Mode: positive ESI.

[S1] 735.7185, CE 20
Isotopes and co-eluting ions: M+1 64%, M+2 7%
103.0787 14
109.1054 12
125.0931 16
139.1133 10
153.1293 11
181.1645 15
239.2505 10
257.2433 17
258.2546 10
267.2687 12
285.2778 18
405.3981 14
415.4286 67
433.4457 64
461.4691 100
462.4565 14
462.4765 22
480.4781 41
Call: Unknown. Elutes at 8.4 min.

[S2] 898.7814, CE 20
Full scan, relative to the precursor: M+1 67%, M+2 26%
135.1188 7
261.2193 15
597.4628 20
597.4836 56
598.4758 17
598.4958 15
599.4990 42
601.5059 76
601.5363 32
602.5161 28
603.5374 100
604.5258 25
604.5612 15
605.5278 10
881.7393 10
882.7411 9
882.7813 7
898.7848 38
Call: Best ion formula, uncertain: C57H104NO6+. Estimated probability 0.88. Elutes at 8.4 min.

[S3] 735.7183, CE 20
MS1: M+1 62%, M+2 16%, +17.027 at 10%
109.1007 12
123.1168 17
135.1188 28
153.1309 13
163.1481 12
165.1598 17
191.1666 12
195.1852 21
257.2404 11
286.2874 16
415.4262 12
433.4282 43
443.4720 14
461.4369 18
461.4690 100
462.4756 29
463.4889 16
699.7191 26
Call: Fragments with one fitting formula: 163.1481 C12H19+, 123.1168 C9H15+, 109.1007 C8H13+. Elutes at 8.4 min.

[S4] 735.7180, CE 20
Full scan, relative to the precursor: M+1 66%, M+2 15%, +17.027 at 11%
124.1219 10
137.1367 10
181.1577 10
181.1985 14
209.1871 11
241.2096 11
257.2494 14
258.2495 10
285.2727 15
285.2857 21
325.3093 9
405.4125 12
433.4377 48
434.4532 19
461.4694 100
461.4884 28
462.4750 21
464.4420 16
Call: Formula candidates: C48H95O4+ (score 0.34, explains 32%). Elutes at 8.5 min.

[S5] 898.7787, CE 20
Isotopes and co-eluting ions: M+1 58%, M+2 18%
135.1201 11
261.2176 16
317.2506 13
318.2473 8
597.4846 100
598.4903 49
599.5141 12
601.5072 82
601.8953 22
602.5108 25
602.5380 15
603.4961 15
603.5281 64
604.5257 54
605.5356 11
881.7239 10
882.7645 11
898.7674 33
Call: Composition C57H104NO6+; not identified further. A better scan would help confirm this. Elutes at 8.5 min.

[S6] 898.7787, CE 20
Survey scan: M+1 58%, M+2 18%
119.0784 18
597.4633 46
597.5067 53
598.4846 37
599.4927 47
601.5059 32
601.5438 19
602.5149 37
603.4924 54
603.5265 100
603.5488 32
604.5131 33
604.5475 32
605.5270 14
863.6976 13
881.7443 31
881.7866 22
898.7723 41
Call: Composition C57H104NO6+; not identified further. A better scan would help confirm this. Elutes at 8.5 min.

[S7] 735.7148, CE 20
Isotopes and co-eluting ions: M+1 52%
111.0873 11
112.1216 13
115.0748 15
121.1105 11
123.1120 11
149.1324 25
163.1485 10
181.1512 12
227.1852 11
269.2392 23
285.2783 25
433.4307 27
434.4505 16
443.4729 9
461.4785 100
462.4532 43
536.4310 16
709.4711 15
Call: Fragments with one fitting formula: 163.1485 C12H19+, 149.1324 C11H17+. Elutes at 8.5 min.

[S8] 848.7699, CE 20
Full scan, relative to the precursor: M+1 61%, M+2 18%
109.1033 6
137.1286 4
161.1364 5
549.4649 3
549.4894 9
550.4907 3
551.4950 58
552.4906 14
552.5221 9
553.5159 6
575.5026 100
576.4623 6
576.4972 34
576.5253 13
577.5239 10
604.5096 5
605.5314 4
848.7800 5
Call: Composition C53H102NO6+; not identified further. Likely class: Glycerolipids. A better scan would help confirm this. Estimated probability 0.98. Elutes at 8.5 min.

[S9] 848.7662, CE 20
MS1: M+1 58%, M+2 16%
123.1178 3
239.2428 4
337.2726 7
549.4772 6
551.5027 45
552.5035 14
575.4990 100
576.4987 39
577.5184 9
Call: Composition C53H102NO6+; not identified further. Elutes at 8.5 min.

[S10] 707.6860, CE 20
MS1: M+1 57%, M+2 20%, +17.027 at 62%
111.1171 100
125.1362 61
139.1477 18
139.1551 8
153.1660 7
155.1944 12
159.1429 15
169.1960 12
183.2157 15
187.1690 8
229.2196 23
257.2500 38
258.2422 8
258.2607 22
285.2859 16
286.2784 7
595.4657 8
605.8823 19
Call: Best ion formula, uncertain: C46H91O4+. Some main peaks are unassigned, so the spectrum may be mixed. Elutes at 8.5 min.

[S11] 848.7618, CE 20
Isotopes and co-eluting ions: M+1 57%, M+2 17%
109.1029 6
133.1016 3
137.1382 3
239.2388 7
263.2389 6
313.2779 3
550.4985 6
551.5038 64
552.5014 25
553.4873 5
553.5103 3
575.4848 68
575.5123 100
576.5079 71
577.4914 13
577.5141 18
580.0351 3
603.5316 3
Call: Composition C53H102NO6+; not identified further. Likely class: Glycerolipids. A better scan would help confirm this. Estimated probability 0.96. Elutes at 8.5 min.

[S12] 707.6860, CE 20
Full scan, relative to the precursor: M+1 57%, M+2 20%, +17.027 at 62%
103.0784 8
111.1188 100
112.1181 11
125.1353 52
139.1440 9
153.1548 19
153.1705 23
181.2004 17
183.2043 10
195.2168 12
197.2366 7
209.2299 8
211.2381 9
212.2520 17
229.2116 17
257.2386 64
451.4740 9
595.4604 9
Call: Best ion formula, uncertain: C46H91O4+. Some main peaks are unassigned, so the spectrum may be mixed. Elutes at 8.5 min.

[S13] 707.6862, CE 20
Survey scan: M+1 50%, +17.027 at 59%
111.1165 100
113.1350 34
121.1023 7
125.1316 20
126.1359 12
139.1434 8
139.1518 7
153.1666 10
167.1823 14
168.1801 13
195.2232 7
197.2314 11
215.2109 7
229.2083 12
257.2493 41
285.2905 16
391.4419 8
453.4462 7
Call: Best ion formula, uncertain: C46H91O4+. Estimated probability 0.58. Elutes at 8.5 min.

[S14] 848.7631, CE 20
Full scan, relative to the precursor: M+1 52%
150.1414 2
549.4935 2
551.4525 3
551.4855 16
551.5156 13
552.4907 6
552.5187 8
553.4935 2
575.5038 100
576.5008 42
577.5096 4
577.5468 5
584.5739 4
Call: Composition C53H102NO6+; not identified further. Likely class: Glycerolipids. A better scan would help confirm this. Estimated probability 0.96. Elutes at 8.5 min.

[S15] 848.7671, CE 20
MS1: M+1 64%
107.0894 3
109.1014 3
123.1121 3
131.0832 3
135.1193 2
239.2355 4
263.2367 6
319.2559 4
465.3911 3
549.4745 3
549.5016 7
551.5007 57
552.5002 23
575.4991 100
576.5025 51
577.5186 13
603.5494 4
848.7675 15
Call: Composition C53H102NO6+; not identified further. Likely class: Glycerolipids. Estimated probability 0.99. Elutes at 8.5 min.

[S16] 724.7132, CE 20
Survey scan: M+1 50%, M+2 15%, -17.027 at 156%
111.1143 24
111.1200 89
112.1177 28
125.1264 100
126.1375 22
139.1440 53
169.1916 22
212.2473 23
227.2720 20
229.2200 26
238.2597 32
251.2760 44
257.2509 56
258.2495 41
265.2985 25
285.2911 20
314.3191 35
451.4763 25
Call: Best ion formula, uncertain: C46H94NO4+. Some main peaks are unassigned, so the spectrum may be mixed. Elutes at 8.6 min.

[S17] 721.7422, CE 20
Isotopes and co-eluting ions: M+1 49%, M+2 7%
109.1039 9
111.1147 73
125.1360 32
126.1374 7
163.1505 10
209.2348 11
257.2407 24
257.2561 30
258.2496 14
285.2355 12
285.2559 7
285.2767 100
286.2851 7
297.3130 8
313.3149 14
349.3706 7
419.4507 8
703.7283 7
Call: Not annotated. Elutes at 8.6 min.

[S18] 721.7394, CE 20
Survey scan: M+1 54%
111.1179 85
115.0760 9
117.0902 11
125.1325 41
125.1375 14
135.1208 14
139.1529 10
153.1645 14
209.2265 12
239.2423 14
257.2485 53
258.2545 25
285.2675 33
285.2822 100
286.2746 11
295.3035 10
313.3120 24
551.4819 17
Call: Fragments with one fitting formula: 153.1645 C11H21+, 125.1325 C9H17+, 115.0760 C6H11O2+, 111.1179 C8H15+. Elutes at 8.7 min.

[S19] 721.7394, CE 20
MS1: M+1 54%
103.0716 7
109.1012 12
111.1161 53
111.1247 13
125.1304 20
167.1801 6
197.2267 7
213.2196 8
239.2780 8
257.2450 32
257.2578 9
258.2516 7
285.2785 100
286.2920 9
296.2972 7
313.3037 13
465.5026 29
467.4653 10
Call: Fragments with one fitting formula: 167.1801 C12H23+, 111.1161 C8H15+, 109.1012 C8H13+. Elutes at 8.7 min.

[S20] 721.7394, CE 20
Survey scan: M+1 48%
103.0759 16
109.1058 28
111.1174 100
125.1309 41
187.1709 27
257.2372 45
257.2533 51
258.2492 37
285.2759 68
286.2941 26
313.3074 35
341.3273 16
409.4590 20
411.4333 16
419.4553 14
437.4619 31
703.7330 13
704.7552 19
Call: Losses from the precursor: H2O to 703.7330. Fragments with one fitting formula: 111.1174 C8H15+, 103.0759 C5H11O2+. Elutes at 8.7 min.

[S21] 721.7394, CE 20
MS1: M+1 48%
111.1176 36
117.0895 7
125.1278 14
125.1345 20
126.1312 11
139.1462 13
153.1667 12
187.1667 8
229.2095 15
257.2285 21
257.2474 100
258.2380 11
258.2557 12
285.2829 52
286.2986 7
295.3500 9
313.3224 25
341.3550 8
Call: Fragments with one fitting formula: 111.1176 C8H15+. Elutes at 8.7 min.

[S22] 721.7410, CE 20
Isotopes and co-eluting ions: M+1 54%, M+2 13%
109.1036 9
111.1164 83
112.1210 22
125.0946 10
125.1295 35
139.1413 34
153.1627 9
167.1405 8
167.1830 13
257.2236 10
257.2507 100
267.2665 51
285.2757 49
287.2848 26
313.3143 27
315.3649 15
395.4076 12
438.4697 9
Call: Fragments with one fitting formula: 153.1627 C11H21+, 111.1164 C8H15+. Elutes at 8.7 min.

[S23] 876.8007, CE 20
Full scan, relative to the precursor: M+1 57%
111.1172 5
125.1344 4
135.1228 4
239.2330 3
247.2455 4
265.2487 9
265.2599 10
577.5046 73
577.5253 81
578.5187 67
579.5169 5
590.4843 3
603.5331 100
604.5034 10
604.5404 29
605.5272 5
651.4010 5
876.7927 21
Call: Composition C55H106NO6+; not identified further. Likely class: Glycerolipids. A better scan would help confirm this. Estimated probability 0.97. Elutes at 8.9 min.

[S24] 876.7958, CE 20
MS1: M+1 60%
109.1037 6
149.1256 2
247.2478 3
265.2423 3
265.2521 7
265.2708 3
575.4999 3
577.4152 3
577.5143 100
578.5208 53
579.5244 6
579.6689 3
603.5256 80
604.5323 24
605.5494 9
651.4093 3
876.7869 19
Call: Composition C55H106NO6+; not identified further. A better scan would help confirm this. Elutes at 8.9 min.

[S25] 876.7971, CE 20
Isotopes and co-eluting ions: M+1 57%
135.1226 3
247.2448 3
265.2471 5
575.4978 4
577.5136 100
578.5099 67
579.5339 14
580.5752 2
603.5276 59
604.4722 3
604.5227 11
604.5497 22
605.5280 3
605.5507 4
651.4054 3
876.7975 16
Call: Composition C55H106NO6+; not identified further. A better scan would help confirm this. Elutes at 8.9 min.

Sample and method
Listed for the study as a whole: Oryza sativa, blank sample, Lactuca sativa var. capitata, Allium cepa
MS platform: Waters Xevo G2 Q-Tof
Run details: tissue: leaf, stem; growth med: soil (promix and vermiculite); organism: Benincasa hispida; cultivar: Hime tougan
Study: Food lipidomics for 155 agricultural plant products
